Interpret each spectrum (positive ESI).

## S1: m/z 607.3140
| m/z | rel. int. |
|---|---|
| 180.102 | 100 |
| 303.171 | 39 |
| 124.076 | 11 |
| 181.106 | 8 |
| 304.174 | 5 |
Best ion formula, uncertain: C33H43N4O7+. Likely class: Tetrapyrroles and derivatives. tR 3.5 min.
Peaks:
303.171 C17H23N2O3+
180.102 C10H14NO2+
124.076 C7H10NO+

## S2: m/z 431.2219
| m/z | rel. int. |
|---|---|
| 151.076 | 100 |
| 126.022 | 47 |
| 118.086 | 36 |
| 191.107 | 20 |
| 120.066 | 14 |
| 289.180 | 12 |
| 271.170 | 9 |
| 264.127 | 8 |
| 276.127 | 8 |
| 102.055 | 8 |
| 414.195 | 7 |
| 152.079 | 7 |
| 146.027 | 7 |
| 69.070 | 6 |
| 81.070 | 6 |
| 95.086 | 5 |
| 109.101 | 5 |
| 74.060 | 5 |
C20H35N2O6S+; most likely C20H31NO6S as [M+NH4]+. No structure assigned. Likely class: Benzopyrans. tR 3.4 min.
Peaks:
414.195 C20H32NO6S+ (NH3 lost)
289.180 C18H25O3+
276.127 C12H22NO4S+
271.170 C18H23O2+
264.127 C11H22NO4S+
191.107 C12H15O2+
151.076 C9H11O2+
146.027 C5H8NO2S+
126.022 C2H8NO3S+
120.066 C4H10NO3+
118.086 C5H12NO2+
109.101 C8H13+
102.055 C4H8NO2+
95.086 C7H11+
81.070 C6H9+
74.060 C3H8NO+
69.070 C5H9+
Possible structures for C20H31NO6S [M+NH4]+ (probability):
0.15 Cc1c(O)cc2c(c1C)OC(C)(CCCC(C)C(=O)NCCS(=O)(=O)O)CC2 (in silico)
0.85 other

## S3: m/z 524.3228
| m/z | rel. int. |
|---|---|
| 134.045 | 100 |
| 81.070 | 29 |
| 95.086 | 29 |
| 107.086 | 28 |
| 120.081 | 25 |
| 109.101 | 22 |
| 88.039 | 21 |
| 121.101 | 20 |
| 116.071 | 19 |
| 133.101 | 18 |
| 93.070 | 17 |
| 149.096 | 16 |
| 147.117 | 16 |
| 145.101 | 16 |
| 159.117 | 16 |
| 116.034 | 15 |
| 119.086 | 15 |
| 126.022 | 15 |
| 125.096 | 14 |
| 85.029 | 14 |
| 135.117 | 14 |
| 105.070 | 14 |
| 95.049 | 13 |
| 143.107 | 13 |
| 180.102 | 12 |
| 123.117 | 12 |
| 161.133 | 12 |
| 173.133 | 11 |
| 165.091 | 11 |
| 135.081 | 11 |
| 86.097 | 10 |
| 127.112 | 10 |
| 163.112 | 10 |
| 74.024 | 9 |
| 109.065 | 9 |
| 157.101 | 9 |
C28H46NO8+; most likely C28H45NO8 as [M+H]+. No structure assigned. tR 3.4 min.
Peaks:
180.102 C10H14NO2+
173.133 C13H17+
165.091 C10H13O2+
163.112 C11H15O+
161.133 C12H17+
159.117 C12H15+
157.101 C12H13+
149.096 C10H13O+
147.117 C11H15+
145.101 C11H13+
143.107 C8H15O2+
135.117 C10H15+
135.081 C9H11O+
134.045 C4H8NO4+
133.101 C10H13+
127.112 C8H15O+
125.096 C8H13O+
123.117 C9H15+
120.081 C8H10N+
119.086 C9H11+
116.071 C5H10NO2+
116.034 C4H6NO3+
109.101 C8H13+
109.065 C7H9O+
107.086 C8H11+
105.070 C8H9+
95.086 C7H11+
95.049 C6H7O+
93.070 C7H9+
88.039 C3H6NO2+
86.097 C5H12N+
85.029 C4H5O2+
81.070 C6H9+
74.024 C2H4NO2+

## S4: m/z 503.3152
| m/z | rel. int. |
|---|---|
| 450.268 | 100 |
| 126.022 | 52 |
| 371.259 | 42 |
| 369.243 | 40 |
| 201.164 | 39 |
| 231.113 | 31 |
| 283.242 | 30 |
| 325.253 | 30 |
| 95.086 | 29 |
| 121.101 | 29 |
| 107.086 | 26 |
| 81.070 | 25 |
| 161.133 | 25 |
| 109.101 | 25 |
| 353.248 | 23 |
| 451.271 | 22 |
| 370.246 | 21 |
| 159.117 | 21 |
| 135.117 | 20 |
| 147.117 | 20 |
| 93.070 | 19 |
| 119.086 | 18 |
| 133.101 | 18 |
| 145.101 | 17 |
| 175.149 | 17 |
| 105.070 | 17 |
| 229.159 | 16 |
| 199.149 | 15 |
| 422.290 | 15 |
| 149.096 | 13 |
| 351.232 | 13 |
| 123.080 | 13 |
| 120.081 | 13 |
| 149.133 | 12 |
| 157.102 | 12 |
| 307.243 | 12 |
Best ion formula, uncertain: C25H47N2O6S+. Likely class: Steroids and steroid derivatives. tR 3.5 min.
Peaks:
450.268 C25H40NO4S+ (2 H2O + NH3 lost)
422.290 C24H40NO5+ (CH7NOS lost)
371.259 C24H35O3+
370.246 C19H34N2O5+•
325.253 C23H33O+
231.113 C13H15N2O2+
229.159 C16H21O+
201.164 C15H21+
199.149 C15H19+
175.149 C13H19+
161.133 C12H17+
159.117 C12H15+
157.102 C12H13+
149.133 C11H17+
149.096 C10H13O+
147.117 C11H15+
145.101 C11H13+
135.117 C10H15+
133.101 C10H13+
126.022 C2H8NO3S+
123.080 C8H11O+
120.081 C8H10N+
119.086 C9H11+
109.101 C8H13+
107.086 C8H11+
105.070 C8H9+
95.086 C7H11+
93.070 C7H9+
81.070 C6H9+

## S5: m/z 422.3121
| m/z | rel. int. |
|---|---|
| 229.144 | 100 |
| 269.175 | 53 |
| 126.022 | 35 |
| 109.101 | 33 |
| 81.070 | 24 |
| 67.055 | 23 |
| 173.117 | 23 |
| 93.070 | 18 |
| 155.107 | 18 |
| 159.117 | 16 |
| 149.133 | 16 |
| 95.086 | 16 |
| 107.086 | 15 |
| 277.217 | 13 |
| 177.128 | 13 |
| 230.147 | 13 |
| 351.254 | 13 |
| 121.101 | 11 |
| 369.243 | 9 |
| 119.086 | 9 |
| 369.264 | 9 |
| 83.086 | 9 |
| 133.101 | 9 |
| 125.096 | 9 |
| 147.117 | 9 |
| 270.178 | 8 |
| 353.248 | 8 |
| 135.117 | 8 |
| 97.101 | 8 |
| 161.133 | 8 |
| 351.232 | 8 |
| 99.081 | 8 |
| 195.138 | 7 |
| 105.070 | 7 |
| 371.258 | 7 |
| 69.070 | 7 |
Probably MG 18:1;O3, C21H40O7, as [M+NH4]+. tR 3.5 min.
Peaks:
369.264 C21H37O5+ (2 H2O + NH3 lost)
351.254 C21H35O4+ (H9NO3 lost)
277.217 C18H29O2+
229.144 C12H21O4+
195.138 C12H19O2+
177.128 C12H17O+
173.117 C9H17O3+
161.133 C12H17+
159.117 C12H15+
155.107 C9H15O2+
149.133 C11H17+
147.117 C11H15+
135.117 C10H15+
133.101 C10H13+
125.096 C8H13O+
119.086 C9H11+
109.101 C8H13+
107.086 C8H11+
105.070 C8H9+
99.081 C6H11O+
97.101 C7H13+
95.086 C7H11+
93.070 C7H9+
83.086 C6H11+
81.070 C6H9+
69.070 C5H9+
67.055 C5H7+

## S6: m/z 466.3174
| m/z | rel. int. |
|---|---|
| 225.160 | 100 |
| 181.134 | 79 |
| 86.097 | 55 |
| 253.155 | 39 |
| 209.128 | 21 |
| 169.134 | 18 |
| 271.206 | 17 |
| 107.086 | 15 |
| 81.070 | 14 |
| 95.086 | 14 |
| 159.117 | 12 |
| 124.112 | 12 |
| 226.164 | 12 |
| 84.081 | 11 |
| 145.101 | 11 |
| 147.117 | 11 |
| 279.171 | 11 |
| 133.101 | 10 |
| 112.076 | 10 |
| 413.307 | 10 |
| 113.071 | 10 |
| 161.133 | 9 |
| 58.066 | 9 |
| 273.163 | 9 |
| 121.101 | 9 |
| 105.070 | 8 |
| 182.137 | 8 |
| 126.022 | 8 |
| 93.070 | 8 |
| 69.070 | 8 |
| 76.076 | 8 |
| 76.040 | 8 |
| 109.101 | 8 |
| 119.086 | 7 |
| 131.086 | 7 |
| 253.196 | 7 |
Best ion formula, uncertain: C26H44NO6+. This ion alone may not settle the call. Much of the strong signal is not assigned to this ion. tR 3.4 min.

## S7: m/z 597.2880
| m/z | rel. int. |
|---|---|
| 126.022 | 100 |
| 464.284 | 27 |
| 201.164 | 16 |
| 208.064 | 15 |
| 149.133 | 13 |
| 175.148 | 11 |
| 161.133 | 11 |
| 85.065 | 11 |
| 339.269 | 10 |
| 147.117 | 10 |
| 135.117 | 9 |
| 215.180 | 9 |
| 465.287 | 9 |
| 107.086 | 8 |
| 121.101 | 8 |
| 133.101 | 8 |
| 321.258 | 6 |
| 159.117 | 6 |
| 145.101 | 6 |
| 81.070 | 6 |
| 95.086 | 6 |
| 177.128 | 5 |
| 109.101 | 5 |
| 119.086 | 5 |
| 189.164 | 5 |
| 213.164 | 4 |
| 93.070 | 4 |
Likely Taurochenodeoxycholic acid 3-sulfate, CC(CCC(=O)NCCS(=O)(=O)O)C1CCC2C3C(O)CC4CC(OS(=O)(=O)O)CCC4(C)C3CCC12C or a close isomer (C26H45NO9S2, [M+NH4]+). Likely class: Steroids and steroid derivatives. tR 3.4 min.
Peaks:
339.269 C24H35O+
215.180 C16H23+
213.164 C16H21+
208.064 C7H14NO4S+
201.164 C15H21+
189.164 C14H21+
177.128 C12H17O+
175.148 C13H19+
161.133 C12H17+
159.117 C12H15+
149.133 C11H17+
147.117 C11H15+
145.101 C11H13+
135.117 C10H15+
133.101 C10H13+
126.022 C2H8NO3S+
119.086 C9H11+
109.101 C8H13+
107.086 C8H11+
95.086 C7H11+
93.070 C7H9+
85.065 C5H9O+
81.070 C6H9+
Possible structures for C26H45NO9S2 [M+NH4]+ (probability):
0.38 Taurochenodeoxycholic acid 3-sulfate, CC(CCC(=O)NCCS(=O)(=O)O)C1CCC2C3C(O)CC4CC(OS(=O)(=O)O)CCC4(C)C3CCC12C
0.12 Taurochenodeoxycholic acid 7-sulfate, CC(CCC(=O)NCCS(=O)(=O)O)C1CCC2C3C(OS(=O)(=O)O)CC4CC(O)CCC4(C)C3CCC12C
0.09 taurodeoxycholic acid 3-sulfate, CC(CCC(=O)NCCS(=O)(=O)O)C1CCC2C3CCC4CC(OS(=O)(=O)O)CCC4(C)C3CC(O)C12C
0.41 other

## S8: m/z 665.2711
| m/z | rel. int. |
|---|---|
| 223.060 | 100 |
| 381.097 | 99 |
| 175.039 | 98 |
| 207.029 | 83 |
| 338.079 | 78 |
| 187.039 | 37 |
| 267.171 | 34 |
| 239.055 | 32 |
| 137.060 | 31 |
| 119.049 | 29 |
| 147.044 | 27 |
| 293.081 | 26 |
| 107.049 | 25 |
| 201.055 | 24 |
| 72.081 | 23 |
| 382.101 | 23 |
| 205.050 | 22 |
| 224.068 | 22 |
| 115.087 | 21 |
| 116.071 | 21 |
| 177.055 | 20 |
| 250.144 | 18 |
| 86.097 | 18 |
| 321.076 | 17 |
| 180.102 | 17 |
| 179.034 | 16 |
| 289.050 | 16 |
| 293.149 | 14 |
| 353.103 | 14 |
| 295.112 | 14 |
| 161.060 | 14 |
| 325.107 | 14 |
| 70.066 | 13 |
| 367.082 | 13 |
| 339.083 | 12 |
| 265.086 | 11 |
Fragments with one fitting formula: 137.060 C8H9O2+, 116.071 C5H10NO2+, 115.087 C5H11N2O+, 107.049 C7H7O+, 86.097 C5H12N+, 72.081 C4H10N+, 70.066 C4H8N+. Commonly read as 86.097 (leucine or isoleucine immonium), though other structures fit. Formula candidates: C35H41N2O11+, score 0.23. tR 3.4 min.

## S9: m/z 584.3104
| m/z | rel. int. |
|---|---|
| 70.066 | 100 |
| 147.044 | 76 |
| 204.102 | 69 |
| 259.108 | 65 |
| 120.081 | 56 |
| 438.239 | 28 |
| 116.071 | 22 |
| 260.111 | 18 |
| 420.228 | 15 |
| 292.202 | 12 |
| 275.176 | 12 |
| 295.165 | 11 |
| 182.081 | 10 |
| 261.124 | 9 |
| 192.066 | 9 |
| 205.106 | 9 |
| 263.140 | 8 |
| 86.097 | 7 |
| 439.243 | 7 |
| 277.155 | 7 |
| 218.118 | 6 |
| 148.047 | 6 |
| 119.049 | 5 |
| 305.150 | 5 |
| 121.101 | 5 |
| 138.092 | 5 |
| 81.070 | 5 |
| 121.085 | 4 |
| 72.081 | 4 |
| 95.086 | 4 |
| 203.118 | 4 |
Fragments with one fitting formula: 120.081 C8H10N+, 116.071 C5H10NO2+, 86.097 C5H12N+, 70.066 C4H8N+. Commonly read as 120.081 (phenylalanine immonium), 70.066 (proline immonium), though other structures fit. tR 3.5 min.

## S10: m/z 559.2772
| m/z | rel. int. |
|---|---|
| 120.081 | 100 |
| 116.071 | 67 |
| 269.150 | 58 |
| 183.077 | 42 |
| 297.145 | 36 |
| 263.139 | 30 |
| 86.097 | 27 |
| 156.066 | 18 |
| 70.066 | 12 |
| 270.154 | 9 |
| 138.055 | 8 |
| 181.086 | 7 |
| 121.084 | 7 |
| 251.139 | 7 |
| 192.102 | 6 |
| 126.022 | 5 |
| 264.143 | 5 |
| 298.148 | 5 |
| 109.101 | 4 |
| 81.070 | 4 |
Fragments with one fitting formula: 156.066 C7H10NO3+, 138.055 C7H8NO2+, 120.081 C8H10N+, 116.071 C5H10NO2+, 86.097 C5H12N+, 70.066 C4H8N+. Commonly read as 120.081 (phenylalanine immonium), 86.097 (leucine or isoleucine immonium), though other structures fit. Formula candidates: C28H39N4O8+, score 0.24. tR 3.4 min.

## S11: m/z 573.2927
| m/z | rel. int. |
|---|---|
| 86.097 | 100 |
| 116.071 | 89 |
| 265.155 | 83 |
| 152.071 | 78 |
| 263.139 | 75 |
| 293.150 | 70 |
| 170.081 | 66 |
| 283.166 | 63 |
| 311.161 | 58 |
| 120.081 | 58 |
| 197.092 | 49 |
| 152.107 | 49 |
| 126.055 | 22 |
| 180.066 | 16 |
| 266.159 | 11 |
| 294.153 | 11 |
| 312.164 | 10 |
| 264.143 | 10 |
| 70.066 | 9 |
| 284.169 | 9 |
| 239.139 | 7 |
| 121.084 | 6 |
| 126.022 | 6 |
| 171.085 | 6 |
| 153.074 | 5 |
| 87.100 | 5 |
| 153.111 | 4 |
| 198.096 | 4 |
Best ion formula, uncertain: C29H41N4O8+. This ion alone may not settle the call. tR 3.4 min.
Peaks:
311.161 C15H23N2O5+
293.150 C15H21N2O4+
283.166 C14H23N2O4+
265.155 C14H21N2O3+
263.139 C14H19N2O3+
239.139 C12H19N2O3+
197.092 C9H13N2O3+
180.066 C9H10NO3+
170.081 C8H12NO3+
152.107 C9H14NO+
152.071 C8H10NO2+
126.055 C6H8NO2+
120.081 C8H10N+
116.071 C5H10NO2+
86.097 C5H12N+
70.066 C4H8N+

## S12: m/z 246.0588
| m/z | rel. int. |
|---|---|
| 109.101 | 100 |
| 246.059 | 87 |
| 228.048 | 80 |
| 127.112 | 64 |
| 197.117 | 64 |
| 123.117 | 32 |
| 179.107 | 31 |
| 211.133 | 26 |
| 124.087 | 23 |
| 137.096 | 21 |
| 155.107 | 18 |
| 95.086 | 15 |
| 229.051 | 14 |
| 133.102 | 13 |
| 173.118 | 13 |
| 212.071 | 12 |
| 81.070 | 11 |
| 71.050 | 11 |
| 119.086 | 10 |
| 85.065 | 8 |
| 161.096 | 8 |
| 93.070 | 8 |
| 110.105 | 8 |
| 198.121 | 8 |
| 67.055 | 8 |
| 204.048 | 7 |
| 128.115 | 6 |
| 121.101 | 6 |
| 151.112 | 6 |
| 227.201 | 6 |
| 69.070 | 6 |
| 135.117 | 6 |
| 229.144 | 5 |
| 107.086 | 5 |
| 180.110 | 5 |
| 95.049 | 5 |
Neutral losses: H2O to 228.048, H2S to 212.071. Fragments with one fitting formula: 119.086 C9H11+, 93.070 C7H9+, 81.070 C6H9+, 67.055 C5H7+. tR 3.4 min.

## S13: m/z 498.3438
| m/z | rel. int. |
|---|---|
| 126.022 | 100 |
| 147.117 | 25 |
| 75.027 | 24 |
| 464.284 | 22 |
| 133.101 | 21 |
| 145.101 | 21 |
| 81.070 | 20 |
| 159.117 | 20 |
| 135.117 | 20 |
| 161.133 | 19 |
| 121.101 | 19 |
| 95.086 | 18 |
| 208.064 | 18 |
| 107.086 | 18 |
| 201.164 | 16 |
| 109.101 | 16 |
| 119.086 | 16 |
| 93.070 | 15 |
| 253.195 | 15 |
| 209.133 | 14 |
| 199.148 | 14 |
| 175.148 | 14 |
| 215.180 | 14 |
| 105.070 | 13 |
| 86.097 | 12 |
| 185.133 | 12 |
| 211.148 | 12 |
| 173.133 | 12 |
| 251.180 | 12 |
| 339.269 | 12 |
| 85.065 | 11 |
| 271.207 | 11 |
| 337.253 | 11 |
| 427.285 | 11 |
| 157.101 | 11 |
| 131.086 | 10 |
Fragments with one fitting formula: 173.133 C13H17+, 161.133 C12H17+, 159.117 C12H15+, 157.101 C12H13+, 147.117 C11H15+, 145.101 C11H13+, 135.117 C10H15+, 133.101 C10H13+, 131.086 C10H11+, 119.086 C9H11+, 109.101 C8H13+, 107.086 C8H11+, 105.070 C8H9+, 95.086 C7H11+, 93.070 C7H9+, 86.097 C5H12N+, 85.065 C5H9O+, 81.070 C6H9+. tR 3.5 min.

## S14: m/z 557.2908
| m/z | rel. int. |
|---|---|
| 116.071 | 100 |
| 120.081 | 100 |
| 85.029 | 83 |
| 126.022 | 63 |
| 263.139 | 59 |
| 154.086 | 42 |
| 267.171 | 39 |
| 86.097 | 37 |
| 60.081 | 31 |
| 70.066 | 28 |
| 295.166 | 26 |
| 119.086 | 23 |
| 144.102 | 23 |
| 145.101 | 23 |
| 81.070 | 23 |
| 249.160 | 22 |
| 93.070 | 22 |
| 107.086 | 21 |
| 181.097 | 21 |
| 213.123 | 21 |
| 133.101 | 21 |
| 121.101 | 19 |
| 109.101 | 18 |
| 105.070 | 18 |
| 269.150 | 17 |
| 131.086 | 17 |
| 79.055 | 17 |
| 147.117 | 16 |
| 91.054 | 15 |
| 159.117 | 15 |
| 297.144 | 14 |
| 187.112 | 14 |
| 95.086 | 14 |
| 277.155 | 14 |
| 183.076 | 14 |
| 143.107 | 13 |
Fragments with one fitting formula: 159.117 C12H15+, 154.086 C8H12NO2+, 147.117 C11H15+, 145.101 C11H13+, 144.102 C7H14NO2+, 143.107 C8H15O2+, 133.101 C10H13+, 131.086 C10H11+, 120.081 C8H10N+, 119.086 C9H11+, 116.071 C5H10NO2+, 109.101 C8H13+, 107.086 C8H11+, 105.070 C8H9+, 95.086 C7H11+, 93.070 C7H9+, 91.054 C7H7+, 86.097 C5H12N+, 85.029 C4H5O2+, 81.070 C6H9+, 79.055 C6H7+, 70.066 C4H8N+, 60.081 C3H10N+. Commonly read as 120.081 (phenylalanine immonium), 86.097 (leucine or isoleucine immonium), 85.029 (the acylcarnitine marker), though other structures fit. Formula candidates: C27H45N2O8S+, score 0.12. tR 3.5 min.

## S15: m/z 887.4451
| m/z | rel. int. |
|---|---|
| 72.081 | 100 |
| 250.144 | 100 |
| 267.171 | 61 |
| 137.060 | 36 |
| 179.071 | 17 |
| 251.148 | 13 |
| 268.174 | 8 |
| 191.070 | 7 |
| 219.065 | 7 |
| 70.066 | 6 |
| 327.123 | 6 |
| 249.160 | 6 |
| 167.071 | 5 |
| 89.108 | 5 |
Fragments with one fitting formula: 167.071 C9H11O3+, 137.060 C8H9O2+, 89.108 C4H13N2+, 72.081 C4H10N+, 70.066 C4H8N+. tR 3.5 min.

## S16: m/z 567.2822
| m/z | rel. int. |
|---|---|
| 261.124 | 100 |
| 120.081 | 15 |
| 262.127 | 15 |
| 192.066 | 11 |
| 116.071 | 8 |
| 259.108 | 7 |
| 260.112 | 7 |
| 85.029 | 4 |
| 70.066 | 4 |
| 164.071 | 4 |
Best ion formula, uncertain: C30H39N4O7+. tR 3.5 min.
Peaks:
261.124 C14H17N2O3+
259.108 C14H15N2O3+
192.066 C10H10NO3+
164.071 C9H10NO2+
120.081 C8H10N+
116.071 C5H10NO2+
85.029 C4H5O2+
70.066 C4H8N+

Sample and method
Organism: Mus musculus
Mass spectrometer: Q Exactive
This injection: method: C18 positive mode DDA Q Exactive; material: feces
Data set: Maternal Infant Mouse Antibiotics
Tags: antibiotics, milk
